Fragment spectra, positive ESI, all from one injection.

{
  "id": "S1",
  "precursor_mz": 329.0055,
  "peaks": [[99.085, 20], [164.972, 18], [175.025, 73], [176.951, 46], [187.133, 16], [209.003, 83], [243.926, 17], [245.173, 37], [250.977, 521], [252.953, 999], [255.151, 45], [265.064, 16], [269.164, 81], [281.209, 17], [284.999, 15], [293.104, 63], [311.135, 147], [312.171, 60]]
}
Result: Likely inorganic or metal-containing ion. A better scan would help confirm this. Confidence 0.78. Elutes at 2.2 min.

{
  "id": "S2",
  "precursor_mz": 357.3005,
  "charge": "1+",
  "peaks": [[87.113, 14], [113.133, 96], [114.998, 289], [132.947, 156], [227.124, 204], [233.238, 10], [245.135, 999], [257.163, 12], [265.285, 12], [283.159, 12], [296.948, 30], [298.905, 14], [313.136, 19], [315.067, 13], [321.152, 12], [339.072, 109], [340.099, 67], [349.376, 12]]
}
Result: Composition C21H41O4+; not identified further. A better scan would help confirm this. Some main peaks are unassigned, so the spectrum may be mixed. Elutes at 2.3 min.

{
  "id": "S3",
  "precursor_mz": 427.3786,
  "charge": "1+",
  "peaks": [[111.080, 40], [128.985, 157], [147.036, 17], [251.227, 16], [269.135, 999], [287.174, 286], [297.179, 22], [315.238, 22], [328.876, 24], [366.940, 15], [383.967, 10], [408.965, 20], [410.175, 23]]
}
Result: Composition C26H51O4+; not identified further. A better scan would help confirm this. Some main peaks are unassigned, so the spectrum may be mixed. Elutes at 2.3 min.

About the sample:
Organism or sample type: Homo sapiens
MS platform: LTQ Orbitrap Velos
Preparation in this study: MPLEx chloroform/methanol extraction of cell monolayers; lipid (organic) phase analysed by LC-MS/MS on an LTQ Orbitrap Velos, positive mode, C18 (HSST3) column.
Method: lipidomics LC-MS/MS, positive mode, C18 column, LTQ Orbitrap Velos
Treatment: mock infection
Strain: Calu-3
Material: cultured lung cells, lipid extract
Extract: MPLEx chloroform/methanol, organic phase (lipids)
Time: 0 h
Project: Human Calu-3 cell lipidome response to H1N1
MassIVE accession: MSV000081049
